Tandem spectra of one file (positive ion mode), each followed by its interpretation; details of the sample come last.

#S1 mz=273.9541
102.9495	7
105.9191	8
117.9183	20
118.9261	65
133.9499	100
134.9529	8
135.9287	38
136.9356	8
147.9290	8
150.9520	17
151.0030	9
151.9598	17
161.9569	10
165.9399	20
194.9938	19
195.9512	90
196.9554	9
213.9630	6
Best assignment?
Reads as inorganic or metal-containing ion. Estimated probability 0.80. Elutes at 298 s.

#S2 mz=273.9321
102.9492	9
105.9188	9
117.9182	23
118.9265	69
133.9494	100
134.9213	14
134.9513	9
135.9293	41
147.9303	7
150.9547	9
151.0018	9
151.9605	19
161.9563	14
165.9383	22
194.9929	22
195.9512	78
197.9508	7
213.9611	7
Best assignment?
Reads as inorganic or metal-containing ion. Estimated probability 0.80. Elutes at 311 s.

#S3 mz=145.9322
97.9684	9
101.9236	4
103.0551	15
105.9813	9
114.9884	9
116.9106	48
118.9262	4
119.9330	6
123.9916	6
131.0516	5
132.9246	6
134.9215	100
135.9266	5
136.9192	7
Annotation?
Reads as inorganic or metal-containing ion. A better scan would help confirm this. Estimated probability 0.60. Elutes at 316 s.

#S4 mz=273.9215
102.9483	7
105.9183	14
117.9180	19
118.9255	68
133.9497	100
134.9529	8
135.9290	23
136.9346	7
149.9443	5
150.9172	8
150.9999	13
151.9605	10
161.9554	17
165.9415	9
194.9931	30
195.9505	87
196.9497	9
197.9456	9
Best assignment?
Reads as inorganic or metal-containing ion. Estimated probability 0.80. Elutes at 347 s.

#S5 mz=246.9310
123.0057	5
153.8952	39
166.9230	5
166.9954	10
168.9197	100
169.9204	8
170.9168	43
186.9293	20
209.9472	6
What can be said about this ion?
Reads as inorganic or metal-containing ion. Estimated probability 0.80. Elutes at 452 s.

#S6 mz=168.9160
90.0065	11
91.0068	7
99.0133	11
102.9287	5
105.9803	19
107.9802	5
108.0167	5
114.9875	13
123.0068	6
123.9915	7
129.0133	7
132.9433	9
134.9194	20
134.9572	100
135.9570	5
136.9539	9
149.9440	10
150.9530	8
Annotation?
Reads as inorganic or metal-containing ion. Estimated probability 0.80. Elutes at 490 s.

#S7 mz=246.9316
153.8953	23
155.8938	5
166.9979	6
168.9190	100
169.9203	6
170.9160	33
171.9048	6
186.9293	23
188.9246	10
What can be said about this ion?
Reads as inorganic or metal-containing ion. Estimated probability 0.80. Elutes at 508 s.

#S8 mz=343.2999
240.2349	100	C15H30NO+
241.2382	18
245.8888	3
263.8979	11
265.9003	4
What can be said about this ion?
Tentative composition C19H39N2O3+. Estimated probability 0.88. Elutes at 766 s.

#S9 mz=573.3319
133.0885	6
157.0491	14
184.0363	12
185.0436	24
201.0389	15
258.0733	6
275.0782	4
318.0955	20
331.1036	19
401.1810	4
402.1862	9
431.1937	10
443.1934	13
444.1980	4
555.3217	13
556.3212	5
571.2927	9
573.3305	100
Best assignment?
Neutral losses: H2O to 555.3217. Formula candidates: C27H50NaO11+ 0.08. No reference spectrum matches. Elutes at 909 s.

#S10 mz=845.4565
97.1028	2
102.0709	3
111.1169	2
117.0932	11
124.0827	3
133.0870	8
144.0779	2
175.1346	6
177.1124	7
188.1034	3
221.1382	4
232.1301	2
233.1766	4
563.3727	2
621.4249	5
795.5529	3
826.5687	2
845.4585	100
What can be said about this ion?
Fragments with one fitting formula: 111.1169 C8H15+, 97.1028 C7H13+. Formula: undetermined. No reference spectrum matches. Elutes at 1004 s.

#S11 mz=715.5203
102.0680	22
115.0765	12	C6H11O2+
117.0915	64	C6H13O2+
124.0819	31
133.0870	100
144.0781	14
146.0947	22
155.1005	32
166.0920	9
175.1343	42
177.1142	60
178.1187	9
188.1059	22
199.1276	16
210.1166	12
221.1406	17
233.1779	15
713.9835	13
What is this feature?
Tentative composition C36H75O13+. Estimated probability 0.58. Elutes at 1037 s.

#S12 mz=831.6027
117.0920	100	C6H13O2+
124.0816	20
125.1323	10	C9H17+
133.0867	47
144.0821	12
146.0957	10
155.1011	11
166.0924	25
175.1345	58
177.1148	39
188.1042	13
199.1275	18
210.1205	11
221.1396	19
232.1301	15
233.1790	21
243.1557	10
291.2187	9	C15H31O5+
What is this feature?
Tentative composition C42H87O15+. A better scan would help confirm this. Estimated probability 0.70. Elutes at 1038 s.
Candidates for C42H86O15 [M+H]+, with the chance of each: CC(O)COC(C)COC(C)COC(C)COC(C)COC(C)COC(C)COC(C)COC(C)COC(C)COC(C)COC(C)COC(C)COC(C)CO 0.11 | other 0.89

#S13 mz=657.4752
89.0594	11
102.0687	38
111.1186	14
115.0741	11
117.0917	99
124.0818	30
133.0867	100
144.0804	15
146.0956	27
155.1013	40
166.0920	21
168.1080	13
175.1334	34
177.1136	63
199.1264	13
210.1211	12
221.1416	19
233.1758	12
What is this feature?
Fragments with one fitting formula: 111.1186 C8H15+, 89.0594 C4H9O2+. Formula: undetermined. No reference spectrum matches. Elutes at 1071 s.

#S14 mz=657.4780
102.0684	42
111.1177	10	C8H15+
115.0761	11	C6H11O2+
117.0921	79	C6H13O2+
124.0818	33
133.0871	100
144.0775	19
146.0960	21
155.0999	36
166.0909	26
175.1351	35
177.1134	69
188.1045	16
199.1257	14
210.1180	14
221.1400	18
232.1292	9
233.1786	22
Annotation?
Tentative composition C33H69O12+. The call may need more than this one scan. Estimated probability 0.57. Elutes at 1100 s.
Candidates for C33H68O12 [M+H]+, with the chance of each: PPG (11), CC(O)COC(C)COC(C)COC(C)COC(C)COC(C)COC(C)COC(C)COC(C)COC(C)COC(C)CO 0.45 | other 0.55

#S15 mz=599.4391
102.0679	41
115.0763	15	C6H11O2+
117.0922	81	C6H13O2+
124.0814	45
133.0868	100
144.0803	8
146.0957	26
155.1008	34
166.0919	17
168.1086	10
175.1345	28
177.1138	71
188.1057	9
199.1288	9
221.1399	13
233.1748	11
265.1671	11	C12H25O6+
599.4309	8
Identity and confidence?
[M+H]+ of C30H62O11; a weak lead is PPG (10), CC(O)COC(C)COC(C)COC(C)COC(C)COC(C)COC(C)COC(C)COC(C)COC(C)CO or something close to it. Likely class: Organooxygen compounds. Estimated probability 0.57. Elutes at 1109 s.

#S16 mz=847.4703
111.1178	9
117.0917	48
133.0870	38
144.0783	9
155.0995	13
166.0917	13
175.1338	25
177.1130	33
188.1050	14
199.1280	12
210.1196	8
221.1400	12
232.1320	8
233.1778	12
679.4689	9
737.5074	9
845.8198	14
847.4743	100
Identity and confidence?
Fragments with one fitting formula: 111.1178 C8H15+. Formula: undetermined. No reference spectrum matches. Elutes at 1117 s.

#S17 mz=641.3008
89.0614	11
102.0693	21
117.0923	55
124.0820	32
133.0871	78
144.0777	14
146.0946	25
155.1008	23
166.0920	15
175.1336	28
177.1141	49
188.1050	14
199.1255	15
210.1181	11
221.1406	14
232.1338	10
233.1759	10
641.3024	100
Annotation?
Fragments with one fitting formula: 89.0614 C4H9O2+. Formula: undetermined. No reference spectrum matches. Elutes at 1131 s.

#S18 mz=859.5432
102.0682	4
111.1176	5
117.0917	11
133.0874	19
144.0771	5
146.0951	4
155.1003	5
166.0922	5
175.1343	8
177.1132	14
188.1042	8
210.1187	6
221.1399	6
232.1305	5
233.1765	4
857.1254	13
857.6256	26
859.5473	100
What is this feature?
Fragments with one fitting formula: 111.1176 C8H15+. Formula: undetermined. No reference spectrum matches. Elutes at 1139 s.

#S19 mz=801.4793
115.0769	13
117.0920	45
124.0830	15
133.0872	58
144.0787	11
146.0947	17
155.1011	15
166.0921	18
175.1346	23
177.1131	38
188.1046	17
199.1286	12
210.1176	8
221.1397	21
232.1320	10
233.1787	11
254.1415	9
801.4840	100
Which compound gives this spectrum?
Formula: undetermined. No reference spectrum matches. Elutes at 1141 s.

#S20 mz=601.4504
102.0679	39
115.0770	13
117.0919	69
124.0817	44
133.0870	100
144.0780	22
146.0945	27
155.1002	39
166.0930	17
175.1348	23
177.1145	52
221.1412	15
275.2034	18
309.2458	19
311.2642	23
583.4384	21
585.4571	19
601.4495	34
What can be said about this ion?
Neutral losses: H2O to 583.4384. Formula: undetermined. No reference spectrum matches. Elutes at 1146 s.

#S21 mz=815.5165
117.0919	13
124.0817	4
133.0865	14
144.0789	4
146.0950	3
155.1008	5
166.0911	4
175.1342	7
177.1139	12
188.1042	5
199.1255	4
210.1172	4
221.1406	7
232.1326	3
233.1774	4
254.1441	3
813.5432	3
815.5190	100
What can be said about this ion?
Formula: undetermined. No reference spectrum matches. Elutes at 1149 s.

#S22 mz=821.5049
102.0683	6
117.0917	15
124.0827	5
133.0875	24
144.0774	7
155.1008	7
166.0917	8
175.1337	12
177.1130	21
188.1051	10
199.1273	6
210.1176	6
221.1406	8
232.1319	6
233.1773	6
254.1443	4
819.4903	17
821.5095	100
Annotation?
Formula: undetermined. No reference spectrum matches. Elutes at 1150 s.

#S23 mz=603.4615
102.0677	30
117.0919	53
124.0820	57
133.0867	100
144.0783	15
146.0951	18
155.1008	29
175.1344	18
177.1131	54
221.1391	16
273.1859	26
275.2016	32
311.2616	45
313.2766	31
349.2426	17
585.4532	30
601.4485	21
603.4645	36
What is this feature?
Neutral losses: H2O to 585.4532. Formula: undetermined. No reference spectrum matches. Elutes at 1151 s.

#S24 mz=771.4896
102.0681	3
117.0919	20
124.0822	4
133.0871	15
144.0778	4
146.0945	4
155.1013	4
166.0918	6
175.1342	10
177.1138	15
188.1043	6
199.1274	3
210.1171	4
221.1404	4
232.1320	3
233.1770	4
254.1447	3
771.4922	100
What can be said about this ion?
Formula: undetermined. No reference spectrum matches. Elutes at 1155 s.

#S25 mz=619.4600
102.0680	45
115.0758	23	C6H11O2+
117.0917	78	C6H13O2+
124.0820	42
133.0869	100
146.0944	29
155.1011	46
166.0902	26
175.1348	44
177.1134	66
221.1415	30
273.1866	43	C18H25O2+
291.1975	43	C18H27O3+
311.2598	77	C19H35O3+
313.2759	49	C19H37O3+
365.2342	27	C21H33O5+
601.4482	30	C37H61O6+
619.4618	71	C37H63O7+ (precursor)
Best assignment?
Tentative composition C37H63O7+. Estimated probability 0.56. Elutes at 1157 s.

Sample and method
Organism or sample type: Nostoc calcicola
Instrument: impact
Fraction: BB3
Project: Fractionation of strain 142 and 5
